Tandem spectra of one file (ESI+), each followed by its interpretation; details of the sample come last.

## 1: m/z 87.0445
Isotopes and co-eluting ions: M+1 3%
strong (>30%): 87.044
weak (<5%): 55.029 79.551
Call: Tentative composition C4H7O2+. May be an in-source fragment. Elutes at 23 s. CE 57.

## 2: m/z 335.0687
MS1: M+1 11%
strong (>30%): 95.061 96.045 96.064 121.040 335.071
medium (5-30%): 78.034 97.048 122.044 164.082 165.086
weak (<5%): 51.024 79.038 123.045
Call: Small ions: 96.045 C5H6NO+, 95.061 C5H7N2+, 78.034 C5H4N+. Elutes at 24 s. CE 57.

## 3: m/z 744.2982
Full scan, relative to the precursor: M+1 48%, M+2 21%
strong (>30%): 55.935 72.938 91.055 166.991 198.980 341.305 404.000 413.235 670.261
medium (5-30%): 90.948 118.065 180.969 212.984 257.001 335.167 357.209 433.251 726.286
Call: Small ions: 118.065 C8H8N+, 91.055 C7H7+. Elutes at 24 s. CE 57.

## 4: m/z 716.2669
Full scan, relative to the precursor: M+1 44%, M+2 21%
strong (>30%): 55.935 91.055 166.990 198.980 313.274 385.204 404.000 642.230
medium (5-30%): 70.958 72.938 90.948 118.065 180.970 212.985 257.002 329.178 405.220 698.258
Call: Losses from the precursor: H2O to 698.258. Small ions: 118.065 C8H8N+, 91.055 C7H7+. Elutes at 24 s. CE 57.

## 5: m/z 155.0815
strong (>30%): 70.066 [C4H8N+ loss of C3H3NO2] 155.081 [C7H11N2O2+ precursor]
medium (5-30%): 72.938 82.066 [C5H8N+ loss of C2H3NO2] 98.060 [C5H8NO+ loss of C2H3NO] 99.092 [C5H11N2+ loss of C2O2] 112.076 [C6H10NO+ loss of HNCO] 127.086 [C6H11N2O+ loss of CO] 137.071 [C7H9N2O+ loss of H2O]
weak (<5%): 84.081 [C5H10N+ loss of C2HNO2] 85.040 [C3H5N2O+ loss of C4H6O] 85.084 90.948 94.066 [C6H8N+ loss of CH3NO2] 107.061 109.076 [C6H9N2+ loss of CH2O2] 113.964 131.974
Call: [M+H]+ of C7H10N2O2; probably Cyclo-prolylglycine, O=C1NCC(=O)N2CCCC12 or a near isomer. Elutes at 42 s. CE 57.
Possible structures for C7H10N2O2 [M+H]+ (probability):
- Cyclo-prolylglycine, O=C1NCC(=O)N2CCCC12: 79%
- other: 21%

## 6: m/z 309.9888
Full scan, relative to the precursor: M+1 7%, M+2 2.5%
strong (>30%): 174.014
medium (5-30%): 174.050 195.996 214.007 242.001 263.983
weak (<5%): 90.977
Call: Candidate ion formulas, none certain: C7H9N3O7PS+ 0.11. Elutes at 153 s. CE 57.

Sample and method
Instrument: Thermo Q Exactive HF hybrid Orbitrap
Run type: medium control
Treatment: Piroxicam
Medium: Brain Heart Infusion
Dose: 20 µM
Material: bacterial growth medium
This injection: sample source: bacterial growth media
Study: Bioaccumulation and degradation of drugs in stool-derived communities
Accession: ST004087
